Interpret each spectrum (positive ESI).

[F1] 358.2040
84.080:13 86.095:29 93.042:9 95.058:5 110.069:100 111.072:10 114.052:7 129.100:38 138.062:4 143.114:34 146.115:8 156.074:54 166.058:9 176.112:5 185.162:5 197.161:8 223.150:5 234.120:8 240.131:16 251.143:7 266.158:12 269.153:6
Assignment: Small ions: 86.095 C5H12N+, 84.080 C5H10N+. Possible markers: 86.095 (leucine or isoleucine immonium). Observed at 3.8 min.

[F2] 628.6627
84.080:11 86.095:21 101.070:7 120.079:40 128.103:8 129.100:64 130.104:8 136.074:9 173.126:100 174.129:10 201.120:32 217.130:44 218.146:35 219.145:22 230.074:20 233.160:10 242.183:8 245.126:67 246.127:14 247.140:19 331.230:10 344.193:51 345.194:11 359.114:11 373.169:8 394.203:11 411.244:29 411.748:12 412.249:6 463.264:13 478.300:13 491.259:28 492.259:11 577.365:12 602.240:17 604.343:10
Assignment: Small ions: 101.070 C4H9N2O+, 86.095 C5H12N+, 84.080 C5H10N+. Possible markers: 86.095 (leucine or isoleucine immonium). Observed at 4.2 min.

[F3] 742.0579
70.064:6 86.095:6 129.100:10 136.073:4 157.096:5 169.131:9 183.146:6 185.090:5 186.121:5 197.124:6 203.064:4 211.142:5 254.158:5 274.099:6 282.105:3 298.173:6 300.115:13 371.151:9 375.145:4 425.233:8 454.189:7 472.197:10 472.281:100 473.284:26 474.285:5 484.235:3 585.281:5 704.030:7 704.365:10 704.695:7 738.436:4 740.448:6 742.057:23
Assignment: Small ions: 86.095 C5H12N+, 70.064 C4H8N+. Observed at 3.7 min.

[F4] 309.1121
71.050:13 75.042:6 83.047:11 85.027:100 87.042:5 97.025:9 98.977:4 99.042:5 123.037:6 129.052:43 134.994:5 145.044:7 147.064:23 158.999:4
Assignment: Best ion formula, uncertain: C19H17O4+. Possibly formed in the source. (p = 0.70). Observed at 4.0 min.
Assigned peaks: 71.050: C4H7O+ | 75.042: C3H7O2+ | 85.027: C4H5O2+

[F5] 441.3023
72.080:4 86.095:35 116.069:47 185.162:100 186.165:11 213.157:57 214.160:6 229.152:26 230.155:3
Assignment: Likely formula C22H40N4O5 ([M+H]+, ion C22H41N4O5+). A better scan would help confirm this. (p = 0.76). Observed at 3.5 min.
Assigned peaks: 86.095: C5H12N+ | 185.162: C10H21N2O+ | 229.152: C11H21N2O3+

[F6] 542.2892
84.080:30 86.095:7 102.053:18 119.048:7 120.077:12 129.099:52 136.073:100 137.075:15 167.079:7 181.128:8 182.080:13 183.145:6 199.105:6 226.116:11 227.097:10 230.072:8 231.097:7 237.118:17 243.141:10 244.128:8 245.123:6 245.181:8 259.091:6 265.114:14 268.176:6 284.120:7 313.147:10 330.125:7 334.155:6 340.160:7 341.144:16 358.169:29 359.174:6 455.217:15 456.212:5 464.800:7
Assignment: Small ions: 86.095 C5H12N+, 84.080 C5H10N+. Possible markers: 84.080 (lysine or pipecolate immonium). Observed at 4.1 min.

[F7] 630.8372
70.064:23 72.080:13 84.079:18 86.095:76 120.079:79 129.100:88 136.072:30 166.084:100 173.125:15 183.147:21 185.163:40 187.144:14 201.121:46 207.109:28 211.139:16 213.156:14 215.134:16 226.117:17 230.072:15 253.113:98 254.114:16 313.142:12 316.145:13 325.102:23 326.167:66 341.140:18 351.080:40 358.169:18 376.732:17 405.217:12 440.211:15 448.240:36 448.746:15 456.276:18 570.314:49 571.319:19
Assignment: Small ions: 72.080 C4H10N+, 70.064 C4H8N+. Possible markers: 70.064 (proline immonium). Observed at 3.9 min.

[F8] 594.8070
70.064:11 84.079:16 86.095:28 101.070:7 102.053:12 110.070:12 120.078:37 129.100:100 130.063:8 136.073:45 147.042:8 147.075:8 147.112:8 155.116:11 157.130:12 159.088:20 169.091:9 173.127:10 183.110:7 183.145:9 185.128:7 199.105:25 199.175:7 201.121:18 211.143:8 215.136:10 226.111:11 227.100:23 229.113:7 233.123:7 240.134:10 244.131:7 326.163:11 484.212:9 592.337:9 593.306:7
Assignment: Small ions: 147.075 C5H11N2O3+, 101.070 C4H9N2O+, 86.095 C5H12N+, 84.079 C5H10N+, 70.064 C4H8N+. Possible markers: 86.095 (leucine or isoleucine immonium), 84.079 (lysine or pipecolate immonium). Observed at 3.6 min.

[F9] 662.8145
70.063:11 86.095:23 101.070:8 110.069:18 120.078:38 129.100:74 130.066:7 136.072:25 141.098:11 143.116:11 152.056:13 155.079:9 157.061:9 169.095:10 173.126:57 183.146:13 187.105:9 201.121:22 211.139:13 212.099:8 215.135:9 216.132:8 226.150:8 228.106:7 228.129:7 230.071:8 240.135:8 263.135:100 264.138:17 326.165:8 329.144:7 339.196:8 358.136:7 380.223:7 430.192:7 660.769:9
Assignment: Small ions: 101.070 C4H9N2O+, 86.095 C5H12N+. Possible markers: 86.095 (leucine or isoleucine immonium). Observed at 3.8 min.

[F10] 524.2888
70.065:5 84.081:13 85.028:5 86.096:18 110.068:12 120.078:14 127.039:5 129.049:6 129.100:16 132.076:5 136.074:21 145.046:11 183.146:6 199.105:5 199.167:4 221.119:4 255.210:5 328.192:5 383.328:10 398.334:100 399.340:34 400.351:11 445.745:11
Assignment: Small ions: 86.096 C5H12N+, 85.028 C4H5O2+, 84.081 C5H10N+, 70.065 C4H8N+. Possible markers: 86.096 (leucine or isoleucine immonium). Observed at 3.9 min.

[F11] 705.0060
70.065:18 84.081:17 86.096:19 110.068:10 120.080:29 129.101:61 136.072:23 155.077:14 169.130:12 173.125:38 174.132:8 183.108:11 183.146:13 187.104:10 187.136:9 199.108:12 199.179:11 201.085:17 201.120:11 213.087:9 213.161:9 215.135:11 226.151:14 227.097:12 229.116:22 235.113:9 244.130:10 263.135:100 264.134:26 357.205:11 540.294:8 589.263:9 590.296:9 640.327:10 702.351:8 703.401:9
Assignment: Small ions: 86.096 C5H12N+, 84.081 C5H10N+, 70.065 C4H8N+. Possible markers: 86.096 (leucine or isoleucine immonium), 84.081 (lysine or pipecolate immonium), 70.065 (proline immonium). Observed at 4.1 min.

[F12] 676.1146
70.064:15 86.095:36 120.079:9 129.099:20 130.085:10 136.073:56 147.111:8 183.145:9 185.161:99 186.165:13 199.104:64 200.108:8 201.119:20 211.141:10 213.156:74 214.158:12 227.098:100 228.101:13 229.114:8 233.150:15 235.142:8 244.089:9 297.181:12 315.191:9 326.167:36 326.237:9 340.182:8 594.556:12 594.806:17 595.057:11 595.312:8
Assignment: Small ions: 147.111 C6H15N2O2+, 86.095 C5H12N+, 70.064 C4H8N+. Possible markers: 86.095 (leucine or isoleucine immonium). Observed at 3.9 min.

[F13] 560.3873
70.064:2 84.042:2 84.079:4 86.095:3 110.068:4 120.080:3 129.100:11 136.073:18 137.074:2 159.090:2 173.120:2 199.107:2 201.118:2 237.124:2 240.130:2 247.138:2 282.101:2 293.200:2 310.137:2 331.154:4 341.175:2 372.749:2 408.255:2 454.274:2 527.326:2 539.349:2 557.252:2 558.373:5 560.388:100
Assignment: Small ions: 86.095 C5H12N+, 70.064 C4H8N+. Possible markers: 86.095 (leucine or isoleucine immonium). Observed at 4.2 min.

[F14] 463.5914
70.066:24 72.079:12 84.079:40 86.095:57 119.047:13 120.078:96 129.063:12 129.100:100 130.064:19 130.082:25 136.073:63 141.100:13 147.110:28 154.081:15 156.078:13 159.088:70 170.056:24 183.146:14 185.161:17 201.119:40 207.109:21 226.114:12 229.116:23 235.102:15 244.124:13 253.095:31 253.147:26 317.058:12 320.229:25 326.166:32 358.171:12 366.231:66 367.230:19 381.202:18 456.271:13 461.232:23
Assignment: Small ions: 86.095 C5H12N+, 72.079 C4H10N+, 70.066 C4H8N+. Possible markers: 86.095 (leucine or isoleucine immonium), 70.066 (proline immonium). Observed at 3.5 min.

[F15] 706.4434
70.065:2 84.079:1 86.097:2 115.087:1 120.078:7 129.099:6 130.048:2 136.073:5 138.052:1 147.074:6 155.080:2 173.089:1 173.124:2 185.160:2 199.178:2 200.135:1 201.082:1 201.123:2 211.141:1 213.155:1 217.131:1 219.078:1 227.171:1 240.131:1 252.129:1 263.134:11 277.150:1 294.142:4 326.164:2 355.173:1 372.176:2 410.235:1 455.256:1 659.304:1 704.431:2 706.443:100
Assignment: Small ions: 115.087 C5H11N2O+, 86.097 C5H12N+, 70.065 C4H8N+. Possible markers: 70.065 (proline immonium). Observed at 4.2 min.

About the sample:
Species: Solanum tuberosum
Mass spectrometer: maXis
Preparation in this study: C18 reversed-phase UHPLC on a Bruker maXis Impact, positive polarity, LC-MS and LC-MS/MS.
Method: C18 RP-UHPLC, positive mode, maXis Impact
Study: Food potato 2018
